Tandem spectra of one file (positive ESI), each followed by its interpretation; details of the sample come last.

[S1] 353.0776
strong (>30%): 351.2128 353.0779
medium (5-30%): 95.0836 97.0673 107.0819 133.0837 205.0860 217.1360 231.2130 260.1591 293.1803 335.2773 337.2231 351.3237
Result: Best ion formula, uncertain: C16H15ClN4NaO2+. Some main peaks are unassigned, so the spectrum may be mixed. Retention 340 s.

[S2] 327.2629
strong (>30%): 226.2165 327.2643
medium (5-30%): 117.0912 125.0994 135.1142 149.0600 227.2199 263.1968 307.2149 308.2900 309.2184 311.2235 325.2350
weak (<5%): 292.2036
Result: Ion C18H35N2O3+, likely [M+H]+ of C18H34N2O3; structure open. A better scan would help confirm this. Confidence 0.79. Retention 341 s.
Peaks: 117.0912 = C6H13O2+; 149.0600 = C9H9O2+; 226.2165 = C14H28NO+; 327.2643 = C18H35N2O3+ (precursor)

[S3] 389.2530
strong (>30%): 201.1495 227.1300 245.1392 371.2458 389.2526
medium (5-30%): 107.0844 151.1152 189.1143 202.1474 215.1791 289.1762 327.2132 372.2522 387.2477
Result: Composition C20H37O7+; not identified further. A better scan would help confirm this. Retention 343 s.

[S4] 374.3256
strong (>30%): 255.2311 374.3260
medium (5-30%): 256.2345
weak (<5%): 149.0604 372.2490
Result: [M]+ of C21H44NO4; a weak lead is bis(2-hydroxyethyl)-methyl-(2-tetradecanoyloxyethyl)azanium, CCCCCCCCCCCCCC(=O)OCC[N+](C)(CCO)CCO or something close to it. Confidence 0.51. Retention 344 s.
Peaks: 255.2311 = C16H31O2+; 374.3260 = C21H44NO4+ (precursor)
Chance of each structure for C21H44NO4 [M]+: 51% bis(2-hydroxyethyl)-methyl-(2-tetradecanoyloxyethyl)azanium, CCCCCCCCCCCCCC(=O)OCC[N+](C)(CCO)CCO; 49% none of these

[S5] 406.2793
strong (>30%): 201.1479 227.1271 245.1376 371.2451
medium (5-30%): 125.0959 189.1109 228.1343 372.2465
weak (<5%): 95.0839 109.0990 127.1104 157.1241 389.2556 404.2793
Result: Best ion formula, uncertain: C20H40NO7+. Another ion of the same compound would help confirm this. Retention 345 s.

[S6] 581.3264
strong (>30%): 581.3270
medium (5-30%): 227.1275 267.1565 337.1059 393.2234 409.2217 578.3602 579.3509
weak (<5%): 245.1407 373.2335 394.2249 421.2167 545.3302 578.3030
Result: No confident formula. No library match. Retention 345 s.

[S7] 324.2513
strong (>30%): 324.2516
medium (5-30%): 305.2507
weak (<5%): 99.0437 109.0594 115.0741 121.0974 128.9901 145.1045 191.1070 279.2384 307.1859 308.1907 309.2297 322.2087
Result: Composition C17H35NNaO3+; not identified further. Another ion of the same compound would help confirm this. Retention 348 s.

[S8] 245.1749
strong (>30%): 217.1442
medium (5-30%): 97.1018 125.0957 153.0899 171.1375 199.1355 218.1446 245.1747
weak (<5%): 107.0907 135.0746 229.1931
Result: [M+H]+ of C13H24O4, probably Diethyl azelate, CCOC(=O)CCCCCCCC(=O)OCC. Class: Fatty Acyls. Confidence 0.80. Retention 349 s.
Peaks: 97.1018 = C7H13+; 125.0957 = C8H13O+; 171.1375 = C10H19O2+ (loss of C3H6O2); 217.1442 = C11H21O4+ (loss of C2H4); 245.1747 = C13H25O4+ (precursor)
Chance of each structure for C13H24O4 [M+H]+: 80% Diethyl azelate, CCOC(=O)CCCCCCCC(=O)OCC; 20% none of these

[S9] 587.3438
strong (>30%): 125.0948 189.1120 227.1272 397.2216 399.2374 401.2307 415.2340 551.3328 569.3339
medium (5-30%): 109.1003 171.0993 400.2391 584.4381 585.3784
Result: Best ion formula, uncertain: C30H51O11+. Retention 352 s.
Peaks: 109.1003 = C8H13+; 125.0948 = C8H13O+; 189.1120 = C9H17O4+; 227.1272 = C12H19O4+; 397.2216 = C21H33O7+; 399.2374 = C21H35O7+; 415.2340 = C21H35O8+; 569.3339 = C30H49O10+ (loss of H2O)

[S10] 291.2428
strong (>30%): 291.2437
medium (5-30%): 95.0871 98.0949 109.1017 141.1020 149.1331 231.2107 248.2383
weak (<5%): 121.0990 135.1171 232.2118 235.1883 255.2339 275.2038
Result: Ion C18H31N2O+, likely [M+H]+ of C18H30N2O; structure open. A better scan would help confirm this. Confidence 0.75. Retention 353 s.
Peaks: 109.1017 = C8H13+; 135.1171 = C10H15+; 141.1020 = C7H13N2O+; 149.1331 = C11H17+; 231.2107 = C17H27+ (loss of CH4N2O); 248.2383 = C17H30N+ (loss of HNCO); 291.2437 = C18H31N2O+ (precursor)

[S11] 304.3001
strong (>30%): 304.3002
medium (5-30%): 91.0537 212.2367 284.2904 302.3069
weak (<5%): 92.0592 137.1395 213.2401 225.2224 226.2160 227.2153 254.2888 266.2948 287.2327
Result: [M]+ of C21H38N; a weak lead is Benzododecinium, CCCCCCCCCCCC[N+](C)(C)Cc1ccccc1 or something close to it. Class: Benzene and substituted derivatives. Confidence 0.58. Retention 355 s.
Peaks: 91.0537 = C7H7+; 212.2367 = C14H30N+ (loss of C7H8); 304.3002 = C21H38N+ (precursor)
Chance of each structure for C21H38N [M]+: 58% Benzododecinium, CCCCCCCCCCCC[N+](C)(C)Cc1ccccc1; 42% none of these

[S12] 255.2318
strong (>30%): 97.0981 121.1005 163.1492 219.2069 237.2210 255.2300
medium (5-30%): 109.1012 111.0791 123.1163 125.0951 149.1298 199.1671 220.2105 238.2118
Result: Composition C16H31O2+; not identified further. Retention 357 s.

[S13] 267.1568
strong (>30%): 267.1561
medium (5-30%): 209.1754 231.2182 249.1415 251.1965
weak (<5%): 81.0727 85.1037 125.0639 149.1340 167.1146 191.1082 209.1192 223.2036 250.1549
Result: No confident formula. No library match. Retention 359 s.

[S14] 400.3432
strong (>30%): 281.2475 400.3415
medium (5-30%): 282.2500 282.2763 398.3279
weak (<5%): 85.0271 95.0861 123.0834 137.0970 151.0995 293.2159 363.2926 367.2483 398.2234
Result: Best ion formula, uncertain: C23H46NO4+. A better scan would help confirm this. Confidence 0.90. Retention 360 s.
Peaks: 281.2475 = C18H33O2+; 400.3415 = C23H46NO4+ (precursor)
Chance of each structure for C23H46NO4 [M]+: 23% 2-[(3S)-3-acetyloxyhexadecanoyl]oxyethyl-trimethylazanium, CCCCCCCCCCCCCC(CC(=O)OCC[N+](C)(C)C)OC(C)=O; 3% CCCCCCC=CCCCCCCCC(=O)OCC[N+](C)(CCO)CCO; 74% none of these

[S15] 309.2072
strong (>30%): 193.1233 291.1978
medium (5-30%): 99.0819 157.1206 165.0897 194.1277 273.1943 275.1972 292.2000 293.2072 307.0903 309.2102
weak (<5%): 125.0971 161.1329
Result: Ion C18H29O4+, likely [M+H]+ of C18H28O4; structure open. A better scan would help confirm this. Confidence 0.74. Retention 360 s.
Peaks: 125.0971 = C8H13O+; 161.1329 = C12H17+; 165.0897 = C10H13O2+; 193.1233 = C12H17O2+

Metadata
Study organism: Homo sapiens
Instrument: maXis
Preparation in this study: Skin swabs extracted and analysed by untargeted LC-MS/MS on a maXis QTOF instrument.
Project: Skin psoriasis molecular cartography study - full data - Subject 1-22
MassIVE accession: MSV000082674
